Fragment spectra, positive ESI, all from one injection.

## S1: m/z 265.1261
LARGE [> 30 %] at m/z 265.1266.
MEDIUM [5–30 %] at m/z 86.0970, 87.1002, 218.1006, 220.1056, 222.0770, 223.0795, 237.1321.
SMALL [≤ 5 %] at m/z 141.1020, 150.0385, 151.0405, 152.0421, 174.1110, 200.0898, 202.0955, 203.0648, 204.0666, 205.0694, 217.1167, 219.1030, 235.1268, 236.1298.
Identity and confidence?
Neutral losses: CO to 237.1321, C3H6 to 223.0795, CH3NO to 220.1056. Small ions: 86.0970 C5H12N+. Often a marker: 86.0970 (leucine or isoleucine immonium); isomers are possible. Formula: undetermined. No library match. RT 3.9 min.

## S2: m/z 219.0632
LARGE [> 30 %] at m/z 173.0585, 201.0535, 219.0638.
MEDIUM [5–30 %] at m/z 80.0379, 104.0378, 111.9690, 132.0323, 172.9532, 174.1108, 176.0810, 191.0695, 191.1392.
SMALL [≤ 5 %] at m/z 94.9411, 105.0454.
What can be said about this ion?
Neutral losses: H2O to 201.0535, CO to 191.0695, CH2O2 to 173.0585. Candidate ion formulas, none certain: C10H12NaO4+ (score 0.19, explains 36%). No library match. RT 3.9 min.

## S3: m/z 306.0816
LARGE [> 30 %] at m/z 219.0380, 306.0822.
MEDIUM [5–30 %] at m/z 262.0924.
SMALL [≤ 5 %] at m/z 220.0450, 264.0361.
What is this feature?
Neutral losses: CO2 to 262.0924. Candidate ion formulas, none certain: C11H16NO9+ (score 0.65, explains 67%). If right, neutral C11H15NO9, [M+H]+. Under C11H16NO9+: peaks explained: 262.0924 C10H16NO7+, 220.0450 C7H10NO7+. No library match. RT 3.9 min.

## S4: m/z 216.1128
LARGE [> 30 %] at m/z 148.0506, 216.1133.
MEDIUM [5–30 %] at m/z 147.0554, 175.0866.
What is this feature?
Best ion formula, uncertain: C12H14N3O+. RT 4.0 min.
Fragment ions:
  216.1133 = precursor
  175.0866 = C10H11N2O+ loss of C2H3N
  148.0506 = C7H6N3O+ loss of C5H8
  147.0554 = C8H7N2O+ loss of C4H7N

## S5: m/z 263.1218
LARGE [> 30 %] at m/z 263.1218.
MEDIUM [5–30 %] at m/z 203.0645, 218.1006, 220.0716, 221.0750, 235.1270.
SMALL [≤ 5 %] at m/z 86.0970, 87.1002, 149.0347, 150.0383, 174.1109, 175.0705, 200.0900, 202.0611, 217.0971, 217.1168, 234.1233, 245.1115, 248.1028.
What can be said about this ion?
Best ion formula, uncertain: C13H16N3O3+. The selected precursor is its M+1 isotope peak. RT 4.1 min.

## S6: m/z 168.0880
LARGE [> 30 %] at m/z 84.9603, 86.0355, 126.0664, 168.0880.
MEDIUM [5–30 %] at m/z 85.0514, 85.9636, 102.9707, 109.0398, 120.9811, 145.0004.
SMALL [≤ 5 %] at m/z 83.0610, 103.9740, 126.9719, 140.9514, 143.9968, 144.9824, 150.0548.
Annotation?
Ion formula C6H10N5O+; adduct and structure open. Possibly formed in the source. RT 4.4 min.

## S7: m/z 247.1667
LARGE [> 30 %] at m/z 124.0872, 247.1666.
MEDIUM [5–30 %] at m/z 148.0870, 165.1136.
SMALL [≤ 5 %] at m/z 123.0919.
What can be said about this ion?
Best ion formula, uncertain: C12H19N6+. RT 4.7 min.
Fragment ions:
  247.1666 = precursor
  165.1136 = C8H13N4+ loss of C4H6N2
  148.0870 = C8H10N3+ loss of C4H9N3
  124.0872 = C6H10N3+ loss of C6H9N3
  123.0919 = C7H11N2+ loss of C5H8N4

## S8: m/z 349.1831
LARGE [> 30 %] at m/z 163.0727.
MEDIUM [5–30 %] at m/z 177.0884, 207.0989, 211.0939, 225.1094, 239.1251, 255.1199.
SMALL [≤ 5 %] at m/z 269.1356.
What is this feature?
[M+H]+ of C12H24N6O6; a weak lead is COCN(CO)c1nc(N(CO)CO)nc(N(COC)COC)n1 or something close to it. Class: Organonitrogen compounds. RT 4.9 min.
Ranked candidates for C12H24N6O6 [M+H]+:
  COCN(CO)c1nc(N(CO)COC)nc(N(CO)COC)n1 0.30
  COCN(CO)c1nc(N(CO)CO)nc(N(COC)COC)n1 0.26
  not listed 0.44
Fragment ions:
  225.1094 = C7H17N2O6+ loss of C5H8N4
  211.0939 = C6H15N2O6+ loss of C6H10N4
  207.0989 = C7H15N2O5+ loss of C5H10N4O
